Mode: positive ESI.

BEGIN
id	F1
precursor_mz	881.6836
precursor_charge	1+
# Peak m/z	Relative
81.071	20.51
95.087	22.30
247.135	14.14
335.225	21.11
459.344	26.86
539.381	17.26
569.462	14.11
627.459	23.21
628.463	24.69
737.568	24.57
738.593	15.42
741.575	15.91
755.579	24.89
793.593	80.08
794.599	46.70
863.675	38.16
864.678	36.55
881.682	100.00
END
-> Precursor loses H2O to 863.675. By mass alone: 81.071 C6H9+. No formula scored well. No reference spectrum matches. tR 425 s.

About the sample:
Listed for the study as a whole: Homo sapiens, environmental samples
Instrument: Orbitrap (Q-Exactive)
Preparation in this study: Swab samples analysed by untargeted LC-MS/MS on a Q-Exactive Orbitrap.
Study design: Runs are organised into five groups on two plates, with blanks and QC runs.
This injection: material: swab
Repository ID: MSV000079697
